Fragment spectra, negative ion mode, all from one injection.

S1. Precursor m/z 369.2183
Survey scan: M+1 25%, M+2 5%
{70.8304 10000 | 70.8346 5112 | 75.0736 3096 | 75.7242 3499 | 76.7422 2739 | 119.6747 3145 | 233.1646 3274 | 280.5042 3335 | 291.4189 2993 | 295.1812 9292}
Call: Ion formula probably C22H29N2O3-. A better scan would help confirm this. Some main peaks are unassigned, so the spectrum may be mixed. Eluted at 4.0 min. CE 21.5.

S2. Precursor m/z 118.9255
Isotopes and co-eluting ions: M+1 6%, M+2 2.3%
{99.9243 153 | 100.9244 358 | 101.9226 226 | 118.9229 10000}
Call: Reads as inorganic or metal-containing ion. Eluted at 4.0 min. CE 21.5.

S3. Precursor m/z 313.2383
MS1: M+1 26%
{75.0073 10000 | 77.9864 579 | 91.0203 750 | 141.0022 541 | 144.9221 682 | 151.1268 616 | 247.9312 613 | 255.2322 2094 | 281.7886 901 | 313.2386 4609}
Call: C18H33O4-; most likely C18H34O4 as [M-H]-. No structure assigned. Eluted at 4.0 min. CE 21.5.

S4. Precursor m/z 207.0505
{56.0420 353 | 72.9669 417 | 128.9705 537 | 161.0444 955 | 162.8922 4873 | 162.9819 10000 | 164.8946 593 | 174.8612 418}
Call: Reads as inorganic or metal-containing ion. The spectrum may be mixed. Eluted at 4.0 min. CE 21.5.

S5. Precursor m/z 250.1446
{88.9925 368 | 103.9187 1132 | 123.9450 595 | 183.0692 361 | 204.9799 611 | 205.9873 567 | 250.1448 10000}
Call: Reads as inorganic or metal-containing ion. The spectrum may be mixed. Eluted at 4.0 min. CE 21.5.

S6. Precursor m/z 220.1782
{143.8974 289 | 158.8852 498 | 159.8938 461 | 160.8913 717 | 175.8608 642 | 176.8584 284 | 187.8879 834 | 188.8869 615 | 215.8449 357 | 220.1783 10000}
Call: Reads as inorganic or metal-containing ion. Eluted at 4.0 min. CE 21.5.

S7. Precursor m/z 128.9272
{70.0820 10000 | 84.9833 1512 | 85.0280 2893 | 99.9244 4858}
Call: Reads as inorganic or metal-containing ion. A better scan would help confirm this. The spectrum may be mixed. Eluted at 4.0 min. CE 21.5.

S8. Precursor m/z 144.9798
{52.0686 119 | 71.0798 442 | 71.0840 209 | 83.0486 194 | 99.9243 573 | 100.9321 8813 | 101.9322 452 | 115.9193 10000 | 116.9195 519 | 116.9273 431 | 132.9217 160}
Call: Reads as inorganic or metal-containing ion. The spectrum may be mixed. Eluted at 4.0 min. CE 21.5.

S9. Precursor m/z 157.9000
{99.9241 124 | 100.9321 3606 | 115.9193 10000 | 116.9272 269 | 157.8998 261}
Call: Reads as inorganic or metal-containing ion. Eluted at 4.0 min. CE 21.5.

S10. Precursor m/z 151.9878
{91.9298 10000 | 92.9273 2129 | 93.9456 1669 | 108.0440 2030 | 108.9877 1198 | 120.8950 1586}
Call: Reads as inorganic or metal-containing ion. Eluted at 4.0 min. CE 21.5.

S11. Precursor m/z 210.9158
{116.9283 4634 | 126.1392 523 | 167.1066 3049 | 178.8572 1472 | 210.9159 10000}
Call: Reads as inorganic or metal-containing ion. A better scan would help confirm this. Eluted at 4.0 min. CE 21.5.

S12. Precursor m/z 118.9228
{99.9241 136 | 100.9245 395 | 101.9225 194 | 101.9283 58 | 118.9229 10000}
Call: Reads as inorganic or metal-containing ion. Eluted at 4.0 min. CE 21.5.

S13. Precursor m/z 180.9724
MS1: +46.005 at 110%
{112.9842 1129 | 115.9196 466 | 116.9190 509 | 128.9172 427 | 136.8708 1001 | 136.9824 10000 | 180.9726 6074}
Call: Reads as inorganic or metal-containing ion. Eluted at 4.1 min. CE 21.5.

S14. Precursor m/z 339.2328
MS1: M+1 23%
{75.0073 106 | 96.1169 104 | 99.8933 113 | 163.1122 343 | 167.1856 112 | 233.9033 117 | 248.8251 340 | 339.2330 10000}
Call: Tentatively 2,2`-Methylenebis(6-tert-butyl-p-cresol), Cc1cc(Cc2cc(C)cc(C(C)(C)C)c2O)c(O)c(C(C)(C)C)c1 or a related isomer (C23H32O2, [M-H]-). Eluted at 4.1 min. CE 21.5.

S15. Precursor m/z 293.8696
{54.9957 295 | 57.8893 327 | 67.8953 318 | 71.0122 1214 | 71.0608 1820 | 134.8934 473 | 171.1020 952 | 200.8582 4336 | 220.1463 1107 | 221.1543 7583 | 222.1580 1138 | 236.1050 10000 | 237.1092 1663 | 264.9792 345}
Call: Reads as inorganic or metal-containing ion. A better scan would help confirm this. The spectrum may be mixed. Eluted at 4.1 min. CE 21.5.

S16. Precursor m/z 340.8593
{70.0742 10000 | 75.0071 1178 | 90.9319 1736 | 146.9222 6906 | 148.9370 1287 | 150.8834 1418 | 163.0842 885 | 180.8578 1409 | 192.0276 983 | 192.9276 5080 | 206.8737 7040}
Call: Reads as inorganic or metal-containing ion. Eluted at 4.1 min. CE 21.5.

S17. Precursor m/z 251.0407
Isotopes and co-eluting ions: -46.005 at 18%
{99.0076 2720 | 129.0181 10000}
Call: Ion formula probably C8H11O9-. A better scan would help confirm this. Eluted at 4.1 min. CE 21.5.

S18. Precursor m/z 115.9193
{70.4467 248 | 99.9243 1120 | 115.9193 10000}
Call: Reads as inorganic or metal-containing ion. A better scan would help confirm this. Eluted at 4.1 min. CE 21.5.

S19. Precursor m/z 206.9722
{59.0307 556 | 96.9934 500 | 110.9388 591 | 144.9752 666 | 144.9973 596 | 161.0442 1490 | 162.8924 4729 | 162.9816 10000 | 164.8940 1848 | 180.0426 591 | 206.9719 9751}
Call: Reads as inorganic or metal-containing ion. The spectrum may be mixed. Eluted at 4.1 min. CE 21.5.

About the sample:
Organism or sample type: Solanum lycopersicum
Acquired on: Thermo Q Exactive Plus Orbitrap
This injection: strain: Moneymaker; method: C30 reversed phase, negative mode; treatment: hypoxia (48 h waterlogging); extract: isopropanol/chloroform/methanol lipid extraction; material: roots; chromatography: Reversed phase; Thermo Accucore C30 (150 x 2.1mm,2.6um)
Study: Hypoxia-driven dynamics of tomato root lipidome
